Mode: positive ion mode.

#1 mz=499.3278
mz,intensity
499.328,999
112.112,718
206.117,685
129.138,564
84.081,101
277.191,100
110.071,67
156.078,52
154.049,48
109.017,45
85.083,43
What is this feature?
Likely formula C28H42N4O4 ([M+H]+, ion C28H43N4O4+). Likely class: Phenols. This scan alone may not settle the call. Estimated probability 0.87. RT 149 s.
Assigned peaks: m/z 84.081 C5H10N+ | m/z 110.071 C5H8N3+ | m/z 112.112 C7H14N+ | m/z 129.138 C7H17N2+ | m/z 154.049 C7H8NO3+ | m/z 206.117 C12H16NO2+ | m/z 277.191 C16H25N2O2+ | m/z 499.328 C28H43N4O4+ precursor
Structure candidates for C28H42N4O4 [M+H]+, most likely first: O=C(CCc1ccccc1O)NCCCNCCCCNCCCNC(=O)CCc1ccccc1O 0.14 | NCCCNCCCCN(CCCNC(=O)CCc1ccc(O)cc1)C(=O)CCc1ccc(O)cc1 (in silico) 0.06 | O=C(CCc1ccc(O)cc1)NCCCNCCCCNCCCNC(=O)CCc1ccc(O)cc1 0.03 | not listed 0.77

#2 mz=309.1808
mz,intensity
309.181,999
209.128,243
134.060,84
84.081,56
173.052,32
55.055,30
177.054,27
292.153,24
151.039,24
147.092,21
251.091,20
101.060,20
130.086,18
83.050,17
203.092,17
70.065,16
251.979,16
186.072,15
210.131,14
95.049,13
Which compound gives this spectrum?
Ion formula probably C16H25N2O4+. This scan alone may not settle the call. Estimated probability 0.73. RT 150 s.
Assigned peaks: m/z 55.055 C4H7+ | m/z 70.065 C4H8N+ | m/z 83.050 C5H7O+ | m/z 84.081 C5H10N+ | m/z 95.049 C6H7O+ | m/z 101.060 C5H9O2+ | m/z 130.086 C6H12NO2+ | m/z 134.060 C8H8NO+ | m/z 147.092 C9H11N2+ | m/z 151.039 C8H7O3+ | m/z 177.054 C10H9O3+ | m/z 209.128 C11H17N2O2+ | m/z 292.153 C16H22NO4+ | m/z 309.181 C16H25N2O4+ precursor

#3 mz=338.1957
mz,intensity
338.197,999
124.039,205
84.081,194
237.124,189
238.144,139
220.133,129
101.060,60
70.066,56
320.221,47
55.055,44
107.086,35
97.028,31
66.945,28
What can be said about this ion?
Ion formula probably C18H28NO5+. This scan alone may not settle the call. Estimated probability 0.69. RT 150 s.
Assigned peaks: m/z 55.055 C4H7+ | m/z 70.066 C4H8N+ | m/z 84.081 C5H10N+ | m/z 97.028 C5H5O2+ | m/z 101.060 C5H9O2+ | m/z 107.086 C8H11+ | m/z 124.039 C6H6NO2+ | m/z 220.133 C13H18NO2+ | m/z 238.144 C13H20NO3+ | m/z 338.197 C18H28NO5+ precursor
Structure candidates for C18H27NO5 [M+H]+, most likely first: Neosarranicine, CC=C(C)C(=O)OC1CCN2CCC(COC(=O)C(=CC)CO)C12 0.14 | 3,6-tigloyloxy-7-hydroxytropane, CC=C(C)C(=O)OC1CC2C(O)C(OC(=O)C(C)=CC)C(C1)N2C 0.06 | not listed 0.80

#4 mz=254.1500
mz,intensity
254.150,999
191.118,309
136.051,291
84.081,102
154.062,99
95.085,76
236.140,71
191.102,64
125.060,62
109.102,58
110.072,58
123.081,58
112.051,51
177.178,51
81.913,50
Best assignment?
Ion formula probably C12H20N3O3+. This scan alone may not settle the call. Estimated probability 0.69. RT 151 s.
Assigned peaks: m/z 84.081 C5H10N+ | m/z 95.085 C7H11+ | m/z 109.102 C8H13+ | m/z 110.072 C5H8N3+ | m/z 112.051 C4H6N3O+ | m/z 123.081 C8H11O+ | m/z 125.060 C7H9O2+ | m/z 136.051 C6H6N3O+ | m/z 154.062 C8H10O3+• | m/z 191.118 C11H15N2O+ | m/z 236.140 C12H18N3O2+ | m/z 254.150 C12H20N3O3+ precursor

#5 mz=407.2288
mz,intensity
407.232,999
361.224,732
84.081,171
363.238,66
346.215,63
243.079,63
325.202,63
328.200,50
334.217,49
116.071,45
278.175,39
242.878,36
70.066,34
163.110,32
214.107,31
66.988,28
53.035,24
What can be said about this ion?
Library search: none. Ranked ion formulas (unconfirmed): C20H31N4O5+, score 0.37. Neutral losses: CH2O2 to 361.224. Small ions: 116.071 C5H10NO2+, 84.081 C5H10N+. RT 151 s.

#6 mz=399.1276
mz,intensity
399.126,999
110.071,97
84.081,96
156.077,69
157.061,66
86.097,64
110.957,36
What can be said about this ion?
Likely Riboflavin, Cc1cc2nc3c(=O)[nH]c(=O)nc-3n(CC(O)C(O)C(O)CO)c2cc1C (C17H20N4O6, [M+Na]+). This scan alone may not settle the call. Estimated probability 0.76. RT 151 s.
Assigned peaks: m/z 84.081 C5H10N+ | m/z 86.097 C5H12N+ | m/z 110.071 C5H8N3+ | m/z 156.077 C6H10N3O2+ | m/z 157.061 C6H9N2O3+ | m/z 399.126 C17H20N4NaO6+ precursor
Structure candidates for C17H20N4O6 [M+Na]+, most likely first: Riboflavin, Cc1cc2nc3c(=O)[nH]c(=O)nc-3n(CC(O)C(O)C(O)CO)c2cc1C 0.76 | not listed 0.24

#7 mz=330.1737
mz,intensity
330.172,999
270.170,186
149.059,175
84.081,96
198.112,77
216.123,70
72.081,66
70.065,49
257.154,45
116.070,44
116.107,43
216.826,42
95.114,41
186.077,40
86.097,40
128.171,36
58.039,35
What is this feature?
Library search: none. Ranked ion formulas (unconfirmed): C16H28NO4S+, score 0.28. Small ions: 116.107 C6H14NO+, 116.070 C5H10NO2+, 86.097 C5H12N+, 84.081 C5H10N+, 72.081 C4H10N+, 70.065 C4H8N+. RT 152 s.

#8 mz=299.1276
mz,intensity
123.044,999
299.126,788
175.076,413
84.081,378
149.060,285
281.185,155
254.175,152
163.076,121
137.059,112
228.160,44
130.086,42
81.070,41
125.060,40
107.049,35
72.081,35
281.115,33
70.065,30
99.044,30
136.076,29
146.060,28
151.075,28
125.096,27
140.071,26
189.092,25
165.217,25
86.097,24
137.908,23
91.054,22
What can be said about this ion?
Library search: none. No confident formula. Small ions: 123.044 C7H7O2+, 84.081 C5H10N+. RT 152 s.

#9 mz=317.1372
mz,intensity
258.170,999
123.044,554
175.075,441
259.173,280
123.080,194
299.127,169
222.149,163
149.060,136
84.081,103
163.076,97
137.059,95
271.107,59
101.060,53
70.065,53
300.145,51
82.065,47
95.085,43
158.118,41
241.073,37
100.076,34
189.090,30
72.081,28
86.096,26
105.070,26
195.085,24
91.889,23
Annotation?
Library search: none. No confident formula. Neutral losses: H2O to 299.127. Small ions: 123.080 C8H11O+, 123.044 C7H7O2+, 101.060 C5H9O2+, 84.081 C5H10N+, 70.065 C4H8N+. RT 152 s.

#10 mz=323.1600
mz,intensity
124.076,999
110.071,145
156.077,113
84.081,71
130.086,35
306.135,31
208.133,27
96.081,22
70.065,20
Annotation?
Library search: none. No confident formula. Small ions: 156.077 C6H10N3O2+, 124.076 C7H10NO+, 110.071 C5H8N3+, 84.081 C5H10N+. RT 152 s.

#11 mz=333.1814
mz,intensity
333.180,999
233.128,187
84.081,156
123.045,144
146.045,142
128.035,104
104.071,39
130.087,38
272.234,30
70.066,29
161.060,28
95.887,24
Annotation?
Likely formula C18H24N2O4 ([M+H]+, ion C18H25N2O4+). Estimated probability 0.71. RT 153 s.
Assigned peaks: m/z 70.066 C4H8N+ | m/z 84.081 C5H10N+ | m/z 104.071 C4H10NO2+ | m/z 123.045 C7H7O2+ | m/z 128.035 C5H6NO3+ | m/z 130.087 C6H12NO2+ | m/z 146.045 C5H8NO4+ | m/z 161.060 C10H9O2+ | m/z 233.128 C13H17N2O2+ | m/z 333.180 C18H25N2O4+ precursor

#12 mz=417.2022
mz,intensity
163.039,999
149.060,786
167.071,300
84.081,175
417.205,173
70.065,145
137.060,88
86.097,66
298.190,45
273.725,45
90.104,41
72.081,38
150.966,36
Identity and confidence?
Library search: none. Ranked ion formulas (unconfirmed): C22H29N2O6+, score 0.41. Small ions: 167.071 C9H11O3+, 86.097 C5H12N+, 84.081 C5H10N+, 70.065 C4H8N+. RT 153 s.

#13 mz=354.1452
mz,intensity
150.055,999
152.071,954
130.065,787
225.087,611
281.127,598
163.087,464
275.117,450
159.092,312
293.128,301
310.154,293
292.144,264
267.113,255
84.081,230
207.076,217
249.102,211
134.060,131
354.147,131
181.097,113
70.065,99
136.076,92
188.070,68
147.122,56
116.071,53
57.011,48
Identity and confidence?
Likely formula C19H19N3O4 ([M+H]+, ion C19H20N3O4+). Estimated probability 0.87. RT 153 s.
Assigned peaks: m/z 70.065 C4H8N+ | m/z 84.081 C5H10N+ | m/z 116.071 C5H10NO2+ | m/z 130.065 C9H8N+ | m/z 134.060 C8H8NO+ | m/z 136.076 C8H10NO+ | m/z 150.055 C8H8NO2+ | m/z 152.071 C8H10NO2+ | m/z 159.092 C10H11N2+ | m/z 163.087 C9H11N2O+ | m/z 181.097 C9H13N2O2+ | m/z 188.070 C11H10NO2+ | m/z 207.076 C10H11N2O3+ | m/z 225.087 C10H13N2O4+ | m/z 249.102 C16H13N2O+ | m/z 267.113 C16H15N2O2+ | m/z 275.117 C18H15N2O+ | m/z 292.144 C18H18N3O+ | m/z 293.128 C18H17N2O2+ | m/z 310.154 C18H20N3O2+ | m/z 354.147 C19H20N3O4+ precursor
Structure candidates for C19H19N3O4 [M+H]+, most likely first: Cc1ncc(CO)c(C2NC(C(=O)O)Cc3c2[nH]c2ccccc32)c1O 0.46 | Cc1ncc(CO)c(C=NC(Cc2c[nH]c3ccccc23)C(=O)O)c1O 0.09 | O=C(O)C1=CC(=CC=NC(Cc2c[nH]c3ccccc23)C(=O)O)CCN1 0.03 | not listed 0.42

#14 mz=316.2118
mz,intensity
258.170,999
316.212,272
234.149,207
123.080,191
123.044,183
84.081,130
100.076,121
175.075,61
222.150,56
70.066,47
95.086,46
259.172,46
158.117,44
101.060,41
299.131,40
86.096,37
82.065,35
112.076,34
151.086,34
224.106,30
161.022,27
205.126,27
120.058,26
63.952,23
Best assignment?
Ion formula probably C16H30NO5+. Estimated probability 0.66. RT 153 s.
Assigned peaks: m/z 70.066 C4H8N+ | m/z 84.081 C5H10N+ | m/z 95.086 C7H11+ | m/z 100.076 C5H10NO+ | m/z 101.060 C5H9O2+ | m/z 123.044 C7H7O2+ | m/z 123.080 C8H11O+ | m/z 158.117 C8H16NO2+ | m/z 222.150 C13H20NO2+ | m/z 234.149 C14H20NO2+ | m/z 258.170 C13H24NO4+ | m/z 316.212 C16H30NO5+ precursor

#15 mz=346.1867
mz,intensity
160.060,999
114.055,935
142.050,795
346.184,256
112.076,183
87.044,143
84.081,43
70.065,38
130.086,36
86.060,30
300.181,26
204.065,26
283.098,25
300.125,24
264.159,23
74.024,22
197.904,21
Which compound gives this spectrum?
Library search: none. No confident formula. Small ions: 160.060 C6H10NO4+, 142.050 C6H8NO3+, 114.055 C5H8NO2+, 112.076 C6H10NO+, 87.044 C4H7O2+. RT 154 s.

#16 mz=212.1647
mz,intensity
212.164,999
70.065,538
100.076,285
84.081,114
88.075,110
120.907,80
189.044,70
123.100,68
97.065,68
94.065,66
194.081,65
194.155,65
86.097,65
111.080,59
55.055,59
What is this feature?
Ion formula probably C12H22NO2+. Estimated probability 0.53. RT 154 s.
Assigned peaks: m/z 55.055 C4H7+ | m/z 70.065 C4H8N+ | m/z 84.081 C5H10N+ | m/z 86.097 C5H12N+ | m/z 88.075 C4H10NO+ | m/z 94.065 C6H8N+ | m/z 97.065 C6H9O+ | m/z 100.076 C5H10NO+ | m/z 111.080 C7H11O+ | m/z 212.164 C12H22NO2+ precursor

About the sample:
Organism or sample type: Mus musculus
MS platform: Q Exactive
Run details: treatment: BBS (control); material: stool; latitude and longitude as deposited: 42.06 N, 87.67 W; sleep: ad libitum; method: C18 reverse phase, positive mode, Q Exactive; strain: C57BL/6N; time: surgery; extract: methanol-water (1:1)
Dataset: ONR Primary - Stool
